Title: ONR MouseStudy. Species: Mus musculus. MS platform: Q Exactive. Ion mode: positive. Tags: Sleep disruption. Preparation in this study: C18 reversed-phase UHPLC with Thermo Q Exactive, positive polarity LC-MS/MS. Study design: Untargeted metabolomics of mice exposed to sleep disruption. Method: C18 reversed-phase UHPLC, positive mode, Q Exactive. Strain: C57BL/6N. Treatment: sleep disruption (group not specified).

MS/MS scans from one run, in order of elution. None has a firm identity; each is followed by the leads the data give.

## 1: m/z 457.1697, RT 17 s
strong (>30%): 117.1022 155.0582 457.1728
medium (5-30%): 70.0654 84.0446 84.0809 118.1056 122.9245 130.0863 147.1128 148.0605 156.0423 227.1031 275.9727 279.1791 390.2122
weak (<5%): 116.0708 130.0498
Fragments with one fitting formula: 147.1128 C6H15N2O2+, 117.1022 C5H13N2O+, 84.0809 C5H10N+, 84.0446 C4H6NO+, 70.0654 C4H8N+. No formula scored well. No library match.

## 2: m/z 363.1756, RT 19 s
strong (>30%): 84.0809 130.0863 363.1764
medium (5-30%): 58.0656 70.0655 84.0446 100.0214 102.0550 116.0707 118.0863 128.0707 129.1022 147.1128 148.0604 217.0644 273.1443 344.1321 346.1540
Fragments with one fitting formula: 147.1128 C6H15N2O2+, 118.0863 C5H12NO2+, 116.0707 C5H10NO2+, 102.0550 C4H8NO2+, 84.0809 C5H10N+, 84.0446 C4H6NO+, 70.0655 C4H8N+, 58.0656 C3H8N+. Often a marker: 84.0809 (lysine or pipecolate immonium), 84.0446 (glutamate or glutamine fragment), 70.0655 (proline immonium); isomers are possible. Ranked ion formulas (unconfirmed): C15H27N2O8+ 0.14. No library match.

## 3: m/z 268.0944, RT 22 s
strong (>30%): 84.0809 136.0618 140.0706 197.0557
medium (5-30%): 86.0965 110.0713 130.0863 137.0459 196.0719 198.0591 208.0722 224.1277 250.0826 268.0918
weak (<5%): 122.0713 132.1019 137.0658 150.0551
Fragments with one fitting formula: 86.0965 C5H12N+, 84.0809 C5H10N+. Often a marker: 84.0809 (lysine or pipecolate immonium); isomers are possible. No formula scored well. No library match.

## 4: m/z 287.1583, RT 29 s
strong (>30%): 70.0655 [C4H8N+] 72.0811 [C4H10N+] 84.0809 [C5H10N+] 114.0663 116.0707 [C5H10NO2+ (C8H13NO3 lost)] 129.1022 [C6H13N2O+ (C7H10O4 lost)] 130.0863 [C6H12NO2+ (C7H11NO3 lost)] 142.0864 [C7H12NO2+ (C6H11NO3 lost)] 171.1493 [C9H19N2O+ (C4H4O4 lost)] 287.1594 [C13H23N2O5+ (precursor)]
medium (5-30%): 86.0965 [C5H12N+] 114.0915 [C6H12NO+ (C7H11NO4 lost)] 124.0757 [C7H10NO+ (C6H13NO4 lost)] 128.0707 [C6H10NO2+ (C7H13NO3 lost)] 147.1128 [C6H15N2O2+ (C7H8O3 lost)] 173.0919 [C7H13N2O3+ (C6H10O2 lost)] 174.1126 [C8H16NO3+ (C5H7NO2 lost)] 252.0866
Likely formula C13H22N2O5 ([M+H]+, ion C13H23N2O5+). Likely class: Carboxylic acids and derivatives. (p = 0.82)

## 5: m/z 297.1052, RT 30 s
strong (>30%): 70.0655 [C4H8N+] 84.0810 [C5H10N+] 151.0846 [C6H12N2NaO+ (C5H6O5 lost)] 152.0567 152.0692 197.0898 [C7H14N2NaO3+ (C4H4O3 lost)] 297.1059 [C11H18N2NaO6+ (precursor)]
medium (5-30%): 72.0812 [C4H10N+] 87.0442 [C4H7O2+] 98.0965 [C6H12N+ (C5H6NNaO6 lost)] 110.0713 116.0707 [C5H10NO2+ (C6H8NNaO4 lost)] 130.0864 [C6H12NO2+ (C5H6NNaO4 lost)] 136.0757 [C8H10NO+ (C3H8NNaO5 lost)] 166.0614 182.0806 [C9H12NO3+ (C2H6NNaO3 lost)] 211.1081 [C10H15N2O3+ (CH3NaO3 lost)] 280.1189
Likely formula C11H18N2O6 ([M+Na]+, ion C11H18N2NaO6+). This scan alone may not settle the call. (p = 0.86).
Chance of each structure for C11H18N2O6 [M+Na]+: CC(=O)NCCCC(NC(=O)CCC(=O)O)C(=O)O (in silico) (10%); other (90%)

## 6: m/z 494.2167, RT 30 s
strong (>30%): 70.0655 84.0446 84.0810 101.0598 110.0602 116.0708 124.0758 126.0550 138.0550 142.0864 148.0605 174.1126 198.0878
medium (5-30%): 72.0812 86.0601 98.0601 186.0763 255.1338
Fragments with one fitting formula: 142.0864 C7H12NO2+, 116.0708 C5H10NO2+, 110.0602 C6H8NO+, 86.0601 C4H8NO+, 84.0810 C5H10N+, 84.0446 C4H6NO+, 72.0812 C4H10N+, 70.0655 C4H8N+. Often a marker: 84.0810 (lysine or pipecolate immonium), 84.0446 (glutamate or glutamine fragment), 70.0655 (proline immonium); isomers are possible. No formula scored well. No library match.

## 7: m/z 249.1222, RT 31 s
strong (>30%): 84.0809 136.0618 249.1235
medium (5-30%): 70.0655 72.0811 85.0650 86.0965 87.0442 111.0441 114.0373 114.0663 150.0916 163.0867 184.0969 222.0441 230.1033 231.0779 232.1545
Fragments with one fitting formula: 150.0916 C9H12NO+, 87.0442 C4H7O2+, 86.0965 C5H12N+, 85.0650 C5H9O+, 84.0809 C5H10N+, 72.0811 C4H10N+, 70.0655 C4H8N+. Often a marker: 86.0965 (leucine or isoleucine immonium), 84.0809 (lysine or pipecolate immonium), 70.0655 (proline immonium); isomers are possible. No formula scored well. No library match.

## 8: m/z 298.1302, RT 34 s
strong (>30%): 70.0655 [C4H8N+] 84.0809 [C5H10N+] 120.0808 [C8H10N+ (C6H10O6 lost)] 192.1018 [C11H14NO2+ (C3H6O4 lost)] 234.1125 [C13H16NO3+ (CH2O2 + H2O lost)] 262.1071 [C14H16NO4+ (2 H2O lost)] 280.1173 [C14H18NO5+ (H2O lost)]
medium (5-30%): 87.0441 [C4H7O2+] 116.0707 [C5H10NO2+ (C9H10O4 lost)] 130.0864 [C6H12NO2+ (C8H8O4 lost)] 132.0809 [C9H10N+ (C5H10O6 lost)] 166.0863 [C9H12NO2+ (C5H8O4 lost)] 178.0860 [C10H12NO2+ (C4H8O4 lost)] 235.1163 252.1219 [C13H18NO4+ (CH2O2 lost)] 276.0755 281.1188 298.1282 [C14H20NO6+ (precursor)]
Likely formula C14H19NO6 ([M+H]+, ion C14H20NO6+). Likely class: Carboxylic acids and derivatives. (p = 0.88).
Chance of each structure for C14H19NO6 [M+H]+: O=C(O)C(Cc1ccccc1)NCC(=O)C(O)C(O)CO (22%); O=C(O)C(Cc1ccccc1)NCC1(O)OCC(O)C1O (18%); O=CC(NC(Cc1ccccc1)C(=O)O)C(O)C(O)CO (in silico) (3%); other (57%)

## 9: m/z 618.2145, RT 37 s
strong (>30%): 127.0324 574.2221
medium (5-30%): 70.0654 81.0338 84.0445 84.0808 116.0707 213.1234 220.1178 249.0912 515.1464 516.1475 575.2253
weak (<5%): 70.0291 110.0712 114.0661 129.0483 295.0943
Fragments with one fitting formula: 116.0707 C5H10NO2+, 84.0808 C5H10N+, 84.0445 C4H6NO+, 81.0338 C5H5O+, 70.0654 C4H8N+. No formula scored well. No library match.

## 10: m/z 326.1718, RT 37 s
strong (>30%): 70.0654 [C4H8N+] 72.0810 [C4H10N+] 84.0809 [C5H10N+] 114.0913 [C6H12NO+] 116.0707 [C5H10NO2+] 122.0712 [C6H8N3+] 127.0390 [C6H7O3+ (C9H17N3O2 lost)] 162.0219 186.1234 [C8H16N3O2+ (C7H8O3 lost)] 326.1701 [C15H24N3O5+ (precursor)]
medium (5-30%): 86.0965 [C5H12N+] 110.0714 [C5H8N3+] 130.0863 [C6H12NO2+ (C9H12N2O3 lost)] 146.0272 154.0862 [C8H12NO2+ (C7H12N2O3 lost)] 169.0968 [C8H13N2O2+ (C7H11NO3 lost)] 213.1231 [C10H17N2O3+ (C5H7NO2 lost)] 308.1612 [C15H22N3O4+ (H2O lost)]
Best ion formula, uncertain: C15H24N3O5+. (p = 0.53)

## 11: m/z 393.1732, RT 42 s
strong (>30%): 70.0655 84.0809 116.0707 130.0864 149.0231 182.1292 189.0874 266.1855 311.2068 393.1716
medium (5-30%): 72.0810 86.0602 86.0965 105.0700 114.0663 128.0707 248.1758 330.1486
Fragments with one fitting formula: 130.0864 C6H12NO2+, 116.0707 C5H10NO2+, 105.0700 C8H9+, 86.0965 C5H12N+, 86.0602 C4H8NO+, 84.0809 C5H10N+, 72.0810 C4H10N+, 70.0655 C4H8N+. Often a marker: 86.0965 (leucine or isoleucine immonium), 84.0809 (lysine or pipecolate immonium), 70.0655 (proline immonium); isomers are possible. No formula scored well. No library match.

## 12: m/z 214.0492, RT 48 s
strong (>30%): 70.0654 [C4H8N+ (C3H5NaO3S lost)] 84.0809 [C5H10N+ (C2H3NaO3S lost)] 86.0965 [C5H12N+ (C2HNaO3S lost)] 151.0754 155.0702 214.0511 [C7H13NNaO3S+ (precursor)]
medium (5-30%): 72.0810 [C4H10N+ (C3H3NaO3S lost)] 86.0602 [C4H8NO+ (C3H5NaO2S lost)] 87.0442 [C4H7O2+ (C3H6NNaOS lost)] 107.0488 [C7H7O+ (H6NNaO2S lost)] 109.0645 [C7H9O+ (H4NNaO2S lost)] 137.0595 168.0656 168.1009 179.0701 196.0600 196.0970 197.0805
Best ion formula, uncertain: C7H13NNaO3S+. The call may need more than this one scan. (p = 0.56).
Chance of each structure for C7H13NO3S [M+Na]+: N-acetyl-dl-methionine, CSCCC(NC(C)=O)C(=O)O (41%); other (59%)

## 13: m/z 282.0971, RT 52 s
strong (>30%): 70.0655 [C4H8N+] 84.0809 [C5H10N+ (C8H6O6 lost)] 87.0442 [C4H7O2+ (C9H9NO4 lost)] 110.0712 130.0863 [C6H12NO2+ (C7H4O4 lost)] 136.0868 183.1128 236.1757 264.0862 [C13H14NO5+ (H2O lost)] 282.0961 [C13H16NO6+ (precursor)]
medium (5-30%): 72.0810 [C4H10N+] 83.0605 86.0964 [C5H12N+ (C8H4O6 lost)] 101.0598 [C5H9O2+ (C8H7NO4 lost)] 128.0704 [C6H10NO2+ (C7H6O4 lost)] 154.0859 [C8H12NO2+ (C5H4O4 lost)] 156.0766 222.0766 [C11H12NO4+ (C2H4O2 lost)]
Likely formula C13H15NO6 ([M+H]+, ion C13H16NO6+). (p = 0.88)

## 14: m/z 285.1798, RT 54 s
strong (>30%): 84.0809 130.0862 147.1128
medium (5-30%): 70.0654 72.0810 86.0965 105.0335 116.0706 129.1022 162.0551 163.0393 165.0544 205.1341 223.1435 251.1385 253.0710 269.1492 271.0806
Fragments with one fitting formula: 147.1128 C6H15N2O2+, 116.0706 C5H10NO2+, 86.0965 C5H12N+, 84.0809 C5H10N+, 72.0810 C4H10N+, 70.0654 C4H8N+. Often a marker: 84.0809 (lysine or pipecolate immonium), 70.0654 (proline immonium); isomers are possible. Ranked ion formulas (unconfirmed): C14H25N2O4+ 0.14. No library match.

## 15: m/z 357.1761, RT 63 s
strong (>30%): 70.0654 [C4H8N+] 84.0809 [C5H10N+] 86.0965 [C5H12N+] 114.0662 [C4H8N3O+] 116.0705 [C5H10NO2+] 140.0685 [C5H8N4O+•] 212.1029 [C9H14N3O3+ (C6H11NO3 lost)] 357.1774 [C15H25N4O6+ (precursor)]
medium (5-30%): 72.0811 [C4H10N+] 84.0444 [C4H6NO+] 110.0710 [C5H8N3+] 115.0864 [C5H11N2O+] 127.0389 [C6H7O3+] 129.1020 [C6H13N2O+] 130.0859 [C6H12NO2+] 213.1231 [C10H17N2O3+ (C5H8N2O3 lost)] 226.1189 [C10H16N3O3+ (C5H9NO3 lost)] 228.1021 [C14H14NO2+ (CH11N3O4 lost)]
Best ion formula, uncertain: C15H25N4O6+. This ion alone may not settle the call. (p = 0.61)

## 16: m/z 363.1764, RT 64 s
strong (>30%): 70.0655 [C4H8N+] 72.0811 [C4H10N+] 74.0604 [C3H8NO+] 84.0809 [C5H10N+] 86.0966 [C5H12N+] 110.0712 156.0768 173.1285 [C8H17N2O2+ (C7H10O6 lost)] 219.1338 [C9H19N2O4+ (C6H8O4 lost)] 238.1799 [C14H24NO2+ (CH3NO6 lost)] 257.1132 [C11H17N2O5+ (C4H10O3 lost)]
medium (5-30%): 114.0660 116.0706 [C5H10NO2+] 117.0546 [C5H9O3+] 130.0861 [C6H12NO2+] 132.1019 [C6H14NO2+] 216.0872 [C9H14NO5+ (C6H13NO3 lost)] 267.0949
Best ion formula, uncertain: C15H27N2O8+. This ion alone may not settle the call. (p = 0.77)

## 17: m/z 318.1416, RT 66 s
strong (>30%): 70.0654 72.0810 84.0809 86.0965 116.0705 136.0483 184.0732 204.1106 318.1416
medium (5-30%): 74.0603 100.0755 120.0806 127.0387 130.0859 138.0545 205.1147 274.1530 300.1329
Losses from the precursor: CO2 to 274.1530. Fragments with one fitting formula: 120.0806 C8H10N+, 116.0705 C5H10NO2+, 86.0965 C5H12N+, 84.0809 C5H10N+, 74.0603 C3H8NO+, 72.0810 C4H10N+, 70.0654 C4H8N+. Often a marker: 120.0806 (phenylalanine immonium), 84.0809 (lysine or pipecolate immonium), 70.0654 (proline immonium); isomers are possible. Ranked ion formulas (unconfirmed): C14H21N3NaO4+ 0.24. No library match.

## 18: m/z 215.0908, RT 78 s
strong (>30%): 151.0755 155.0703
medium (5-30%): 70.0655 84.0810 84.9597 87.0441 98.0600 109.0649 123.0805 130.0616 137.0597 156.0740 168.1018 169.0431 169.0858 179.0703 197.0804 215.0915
Losses from the precursor: H2O to 197.0804, 2 H2O to 179.0703, C2H4O2 to 155.0703, CH2O2 + H2O to 151.0755. Fragments with one fitting formula: 87.0441 C4H7O2+, 84.0810 C5H10N+, 70.0655 C4H8N+. Often a marker: 84.0810 (lysine or pipecolate immonium); isomers are possible. No formula scored well. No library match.

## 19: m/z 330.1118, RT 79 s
strong (>30%): 70.0654 [C4H8N+] 84.0809 [C5H10N+] 116.0706 [C5H10NO2+] 123.0440 [C7H7O2+] 130.0863 [C6H12NO2+] 266.1136 [C12H16N3O4+ (CH4OS lost)] 312.1010 [C13H18N3O4S+ (H2O lost)]
medium (5-30%): 72.0810 [C4H10N+] 86.0967 [C5H12N+] 98.0600 [C5H8NO+] 151.0500 [C7H7N2O2+ (C6H13NO3S lost)] 169.0430 [C7H9N2OS+ (C6H11NO4 lost)] 171.1133 [C8H15N2O2+ (C5H5NO3S lost)] 187.1441 197.0380 [C8H9N2O2S+ (C5H11NO3 lost)] 229.1555 242.1495 [C11H20N3O3+ (C2O2S lost)] 295.0966
Likely formula C13H19N3O5S ([M+H]+, ion C13H20N3O5S+). (p = 0.78)

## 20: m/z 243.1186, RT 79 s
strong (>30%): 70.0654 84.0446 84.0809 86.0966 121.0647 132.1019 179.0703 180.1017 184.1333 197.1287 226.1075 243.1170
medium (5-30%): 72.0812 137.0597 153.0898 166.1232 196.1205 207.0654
Fragments with one fitting formula: 166.1232 C10H16NO+, 72.0812 C4H10N+. No formula scored well. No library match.

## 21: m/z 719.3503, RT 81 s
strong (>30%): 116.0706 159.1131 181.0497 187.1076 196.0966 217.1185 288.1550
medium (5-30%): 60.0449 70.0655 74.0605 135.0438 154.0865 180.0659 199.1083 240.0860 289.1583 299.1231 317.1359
Fragments with one fitting formula: 154.0865 C8H12NO2+, 116.0706 C5H10NO2+, 74.0605 C3H8NO+, 70.0655 C4H8N+, 60.0449 C2H6NO+. Often a marker: 70.0655 (proline immonium); isomers are possible. No formula scored well. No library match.

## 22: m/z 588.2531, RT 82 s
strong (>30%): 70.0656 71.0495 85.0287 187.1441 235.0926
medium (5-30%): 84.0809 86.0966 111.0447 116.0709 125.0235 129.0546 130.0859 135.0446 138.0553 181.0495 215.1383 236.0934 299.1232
Fragments with one fitting formula: 138.0553 C7H8NO2+, 125.0235 C6H5O3+, 116.0709 C5H10NO2+, 111.0447 C6H7O2+, 86.0966 C5H12N+, 85.0287 C4H5O2+, 84.0809 C5H10N+, 71.0495 C4H7O+, 70.0656 C4H8N+. Often a marker: 70.0656 (proline immonium); isomers are possible. No formula scored well. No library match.

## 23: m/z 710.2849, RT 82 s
strong (>30%): 210.0740 270.0948 317.1218 [C14H21O8+] 335.1302 [C24H17NO+•] 710.2845 [C30H48NO18+ (precursor)]
medium (5-30%): 70.0656 [C4H8N+] 85.0286 [C4H5O2+] 97.0285 [C5H5O2+] 189.0880 275.1079 [C19H15O2+] 301.1239 [C21H17O2+] 340.0084 463.1810 [C20H31O12+] 481.1880 504.2086 [C22H34NO12+] 549.4054 564.2241 650.2595
Best ion formula, uncertain: C30H48NO18+. This ion alone may not settle the call. (p = 0.67)

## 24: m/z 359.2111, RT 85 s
strong (>30%): 70.0655 [C4H8N+] 84.0810 [C5H10N+] 86.0966 [C5H12N+] 116.0707 [C5H10NO2+] 359.2103 [C16H31N4O3S+ (precursor)]
medium (5-30%): 72.0811 [C4H10N+] 74.0604 [C3H8NO+] 84.0445 [C4H6NO+] 86.0602 [C4H8NO+] 110.0713 [C5H8N3+] 112.0756 [C6H10NO+] 114.0665 [C4H8N3O+] 129.1019 [C6H13N2O+] 130.0863 [C6H12NO2+] 144.0479 [C6H10NOS+] 169.1339 [C9H17N2O+ (C7H14N2O2S lost)] 199.1806 [C11H23N2O+ (C5H8N2O2S lost)] 229.1001 [C10H17N2O2S+ (C6H14N2O lost)]
Best ion formula, uncertain: C16H31N4O3S+. (p = 0.64)

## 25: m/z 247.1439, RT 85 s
strong (>30%): 70.0655 [C4H8N+ (C10H11NO2 lost)] 84.0446 [C4H6NO+ (C10H13NO lost)] 84.0809 [C5H10N+ (C9H9NO2 lost)] 112.1121 [C7H14N+ (C7H5NO2 lost)] 124.0869 126.0550 [C6H8NO2+ (C8H11N lost)] 146.0603 [C9H8NO+ (C5H11NO lost)] 155.1180 [C8H15N2O+ (C6H4O lost)] 156.0811 [C11H10N+ (C3H9NO2 lost)] 188.0709 [C11H10NO2+ (C3H9N lost)] 230.0813
medium (5-30%): 86.0967 [C5H12N+ (C9H7NO2 lost)] 113.0711 [C5H9N2O+ (C9H10O lost)] 121.0284 [C7H5O2+ (C7H14N2 lost)] 128.0704 [C6H10NO2+ (C8H9N lost)] 202.0869 [C12H12NO2+ (C2H7N lost)] 209.0959 229.2022
Composition C14H19N2O2+; not identified further. This scan alone may not settle the call. (p = 0.94)
